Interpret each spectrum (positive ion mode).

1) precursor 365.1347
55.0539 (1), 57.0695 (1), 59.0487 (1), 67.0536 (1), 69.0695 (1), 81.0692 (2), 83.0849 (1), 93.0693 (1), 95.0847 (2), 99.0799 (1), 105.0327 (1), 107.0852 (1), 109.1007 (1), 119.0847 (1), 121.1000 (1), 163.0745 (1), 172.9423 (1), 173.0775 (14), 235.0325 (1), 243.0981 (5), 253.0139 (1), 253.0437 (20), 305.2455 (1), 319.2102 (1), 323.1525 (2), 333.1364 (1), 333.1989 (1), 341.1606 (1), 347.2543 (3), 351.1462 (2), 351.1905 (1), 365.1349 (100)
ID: Best ion formula, uncertain: C20H22NaO5+. tR 12.8 min.

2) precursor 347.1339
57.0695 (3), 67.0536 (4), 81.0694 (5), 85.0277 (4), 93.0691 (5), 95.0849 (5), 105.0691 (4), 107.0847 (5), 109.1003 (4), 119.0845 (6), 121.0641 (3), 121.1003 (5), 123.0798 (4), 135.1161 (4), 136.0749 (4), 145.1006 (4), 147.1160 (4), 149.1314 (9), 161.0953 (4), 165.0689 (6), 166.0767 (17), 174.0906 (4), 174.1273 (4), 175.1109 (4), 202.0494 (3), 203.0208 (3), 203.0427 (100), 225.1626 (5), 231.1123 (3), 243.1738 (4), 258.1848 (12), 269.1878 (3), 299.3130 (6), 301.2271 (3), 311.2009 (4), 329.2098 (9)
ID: Small ions: 149.1314 C11H17+, 119.0845 C9H11+, 95.0849 C7H11+, 93.0691 C7H9+. tR 12.5 min.

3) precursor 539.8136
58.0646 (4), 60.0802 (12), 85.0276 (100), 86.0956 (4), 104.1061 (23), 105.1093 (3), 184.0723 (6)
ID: Small ions: 104.1061 C5H14NO+, 85.0276 C4H5O2+, 60.0802 C3H10N+. Commonly read as 104.1061 (choline), 85.0276 (the acylcarnitine marker), though other structures fit. tR 13.0 min.

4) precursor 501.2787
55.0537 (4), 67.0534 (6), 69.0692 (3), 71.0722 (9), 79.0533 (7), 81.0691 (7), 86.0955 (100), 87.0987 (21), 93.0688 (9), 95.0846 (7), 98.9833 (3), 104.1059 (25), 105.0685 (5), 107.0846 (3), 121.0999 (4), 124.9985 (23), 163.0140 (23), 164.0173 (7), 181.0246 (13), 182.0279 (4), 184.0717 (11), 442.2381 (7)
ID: Small ions: 104.1059 C5H14NO+, 95.0846 C7H11+, 93.0688 C7H9+, 86.0955 C5H12N+, 81.0691 C6H9+, 79.0533 C6H7+, 67.0534 C5H7+. Commonly read as 104.1059 (choline), though other structures fit. tR 12.9 min.

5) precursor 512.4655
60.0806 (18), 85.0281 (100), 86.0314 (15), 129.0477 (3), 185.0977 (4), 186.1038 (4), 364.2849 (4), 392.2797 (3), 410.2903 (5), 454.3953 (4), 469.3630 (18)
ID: Composition C31H62NO4+; not identified further. Likely class: Fatty Acyls. A better scan would help confirm this. tR 12.8 min.
Assigned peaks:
60.0806: C3H10N+
85.0281: C4H5O2+

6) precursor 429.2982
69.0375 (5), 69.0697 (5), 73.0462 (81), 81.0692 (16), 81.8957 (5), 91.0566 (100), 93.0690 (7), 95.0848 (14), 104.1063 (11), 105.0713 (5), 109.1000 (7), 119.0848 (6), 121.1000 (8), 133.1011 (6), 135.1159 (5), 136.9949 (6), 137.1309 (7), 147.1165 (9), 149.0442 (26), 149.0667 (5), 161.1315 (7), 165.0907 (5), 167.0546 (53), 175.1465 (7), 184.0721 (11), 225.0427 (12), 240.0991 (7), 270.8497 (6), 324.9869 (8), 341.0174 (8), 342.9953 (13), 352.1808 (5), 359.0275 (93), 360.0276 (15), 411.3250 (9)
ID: Likely siloxane background ion. tR 12.9 min.

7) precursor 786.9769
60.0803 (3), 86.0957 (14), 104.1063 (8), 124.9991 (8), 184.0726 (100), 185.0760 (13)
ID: Small ions: 104.1063 C5H14NO+, 86.0957 C5H12N+. tR 13.1 min.

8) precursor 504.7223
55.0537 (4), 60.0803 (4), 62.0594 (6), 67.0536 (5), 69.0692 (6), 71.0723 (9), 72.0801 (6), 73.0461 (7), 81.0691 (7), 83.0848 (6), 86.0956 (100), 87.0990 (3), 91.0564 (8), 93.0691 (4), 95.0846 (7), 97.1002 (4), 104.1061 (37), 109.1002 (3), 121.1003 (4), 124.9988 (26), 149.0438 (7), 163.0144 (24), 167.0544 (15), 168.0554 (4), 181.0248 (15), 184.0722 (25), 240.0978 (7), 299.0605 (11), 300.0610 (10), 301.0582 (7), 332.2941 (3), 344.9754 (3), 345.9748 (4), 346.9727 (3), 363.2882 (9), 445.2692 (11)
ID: Small ions: 149.0438 C5H9O5+, 104.1061 C5H14NO+, 95.0846 C7H11+, 86.0956 C5H12N+, 83.0848 C6H11+, 81.0691 C6H9+, 72.0801 C4H10N+, 69.0692 C5H9+, 62.0594 C2H8NO+. Commonly read as 104.1061 (choline), though other structures fit. tR 13.3 min.

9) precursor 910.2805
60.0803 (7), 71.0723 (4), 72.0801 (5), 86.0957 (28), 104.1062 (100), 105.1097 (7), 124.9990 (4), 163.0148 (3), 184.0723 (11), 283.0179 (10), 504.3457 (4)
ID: Small ions: 104.1062 C5H14NO+, 86.0957 C5H12N+, 72.0801 C4H10N+, 60.0803 C3H10N+. Commonly read as 104.1062 (choline), though other structures fit. tR 13.3 min.

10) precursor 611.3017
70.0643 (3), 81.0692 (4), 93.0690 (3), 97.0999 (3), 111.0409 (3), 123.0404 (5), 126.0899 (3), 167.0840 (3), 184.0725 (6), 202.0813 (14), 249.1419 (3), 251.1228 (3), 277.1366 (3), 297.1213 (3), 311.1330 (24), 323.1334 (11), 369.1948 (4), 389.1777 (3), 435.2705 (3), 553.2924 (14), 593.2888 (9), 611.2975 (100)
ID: Losses from the precursor: H2O to 593.2888, C6H8O6 to 435.2705. Small ions: 97.0999 C7H13+, 93.0690 C7H9+, 81.0692 C6H9+, 70.0643 C4H8N+. tR 12.6 min.

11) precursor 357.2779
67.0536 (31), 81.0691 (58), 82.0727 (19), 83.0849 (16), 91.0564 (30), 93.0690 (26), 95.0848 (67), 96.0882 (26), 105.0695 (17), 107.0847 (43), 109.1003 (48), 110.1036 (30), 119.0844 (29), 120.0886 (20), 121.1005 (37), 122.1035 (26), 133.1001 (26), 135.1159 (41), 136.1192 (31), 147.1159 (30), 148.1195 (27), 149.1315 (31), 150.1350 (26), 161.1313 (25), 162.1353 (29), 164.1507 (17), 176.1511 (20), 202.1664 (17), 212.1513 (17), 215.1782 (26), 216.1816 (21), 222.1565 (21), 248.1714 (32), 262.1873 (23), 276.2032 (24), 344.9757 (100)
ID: Composition C24H37O2+; not identified further. Likely class: Steroids and steroid derivatives. tR 13.0 min.
Assigned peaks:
67.0536: C5H7+
81.0691: C6H9+
83.0849: C6H11+
93.0690: C7H9+
95.0848: C7H11+
105.0695: C8H9+
107.0847: C8H11+
109.1003: C8H13+
119.0844: C9H11+
121.1005: C9H13+
133.1001: C10H13+
135.1159: C10H15+
147.1159: C11H15+
149.1315: C11H17+
161.1313: C12H17+
215.1782: C16H23+

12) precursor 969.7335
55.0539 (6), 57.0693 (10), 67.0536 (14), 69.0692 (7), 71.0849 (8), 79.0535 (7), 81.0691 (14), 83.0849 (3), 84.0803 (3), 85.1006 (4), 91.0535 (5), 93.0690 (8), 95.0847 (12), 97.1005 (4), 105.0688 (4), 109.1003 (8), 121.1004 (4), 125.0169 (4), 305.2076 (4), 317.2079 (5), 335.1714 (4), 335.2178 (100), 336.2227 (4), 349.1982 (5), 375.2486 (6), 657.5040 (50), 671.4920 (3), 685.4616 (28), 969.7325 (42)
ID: Best ion formula, uncertain: C57H102NaO10+. tR 12.8 min.
Assigned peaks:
55.0539: C4H7+
57.0693: C4H9+
67.0536: C5H7+
69.0692: C5H9+
71.0849: C5H11+
79.0535: C6H7+
81.0691: C6H9+
91.0535: C7H7+
93.0690: C7H9+
95.0847: C7H11+
109.1003: C8H13+
317.2079: C20H29O3+
335.2178: C18H32NaO4+
349.1982: C20H29O5+
375.2486: C21H36NaO4+
685.4616: C39H66NaO8+
969.7325: C57H102NaO10+ (precursor)

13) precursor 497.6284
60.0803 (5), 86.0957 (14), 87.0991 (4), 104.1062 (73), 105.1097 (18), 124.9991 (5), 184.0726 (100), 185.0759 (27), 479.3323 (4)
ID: Small ions: 104.1062 C5H14NO+, 86.0957 C5H12N+, 60.0803 C3H10N+. Commonly read as 104.1062 (choline), though other structures fit. tR 13.3 min.

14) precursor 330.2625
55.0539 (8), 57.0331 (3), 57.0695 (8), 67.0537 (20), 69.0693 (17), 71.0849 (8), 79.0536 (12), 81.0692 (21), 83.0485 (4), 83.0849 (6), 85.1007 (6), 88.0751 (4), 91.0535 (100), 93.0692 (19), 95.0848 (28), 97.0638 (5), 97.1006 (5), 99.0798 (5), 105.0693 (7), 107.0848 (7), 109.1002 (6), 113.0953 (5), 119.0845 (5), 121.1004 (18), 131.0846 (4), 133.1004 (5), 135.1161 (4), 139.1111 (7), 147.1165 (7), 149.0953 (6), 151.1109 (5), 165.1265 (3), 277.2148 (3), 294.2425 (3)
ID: Tentatively the lipid FA 18:2;O2 (C18H32O4, [M+NH4]+). tR 12.8 min.
Assigned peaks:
55.0539: C4H7+
57.0695: C4H9+
67.0537: C5H7+
69.0693: C5H9+
71.0849: C5H11+
79.0536: C6H7+
81.0692: C6H9+
83.0849: C6H11+
85.1007: C6H13+
91.0535: C7H7+
93.0692: C7H9+
95.0848: C7H11+
97.0638: C6H9O+
97.1006: C7H13+
99.0798: C6H11O+
105.0693: C8H9+
107.0848: C8H11+
109.1002: C8H13+
113.0953: C7H13O+
119.0845: C9H11+
121.1004: C9H13+
131.0846: C10H11+
133.1004: C10H13+
135.1161: C10H15+
139.1111: C9H15O+
147.1165: C11H15+
149.0953: C10H13O+
151.1109: C10H15O+

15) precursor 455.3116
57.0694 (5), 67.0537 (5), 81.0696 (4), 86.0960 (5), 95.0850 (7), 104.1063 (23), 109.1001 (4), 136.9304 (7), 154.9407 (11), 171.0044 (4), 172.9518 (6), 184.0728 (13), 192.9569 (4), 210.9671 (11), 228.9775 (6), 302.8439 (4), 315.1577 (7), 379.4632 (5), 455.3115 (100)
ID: Small ions: 109.1001 C8H13+, 104.1063 C5H14NO+, 95.0850 C7H11+, 86.0960 C5H12N+, 81.0696 C6H9+, 67.0537 C5H7+, 57.0694 C4H9+. Commonly read as 104.1063 (choline), though other structures fit. tR 13.0 min.

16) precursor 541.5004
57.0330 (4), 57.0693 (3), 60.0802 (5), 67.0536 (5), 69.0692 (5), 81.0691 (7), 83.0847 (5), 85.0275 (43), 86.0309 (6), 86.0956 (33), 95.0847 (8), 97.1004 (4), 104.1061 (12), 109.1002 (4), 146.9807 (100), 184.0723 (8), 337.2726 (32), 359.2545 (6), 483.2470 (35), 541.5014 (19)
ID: Composition C33H66NO4+; not identified further. What was isolated is the M+1 isotope of that ion. tR 13.0 min.

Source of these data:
Organism or sample type: Homo sapiens
Instrument: Orbitrap Fusion Lumos
Study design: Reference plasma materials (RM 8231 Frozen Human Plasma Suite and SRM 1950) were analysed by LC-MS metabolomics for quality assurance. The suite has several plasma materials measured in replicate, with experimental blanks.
Extract: cold ethanol protein precipitation
Material: plasma (NIST SRM 1950)
Method: C18 HSS T3, positive mode
Study: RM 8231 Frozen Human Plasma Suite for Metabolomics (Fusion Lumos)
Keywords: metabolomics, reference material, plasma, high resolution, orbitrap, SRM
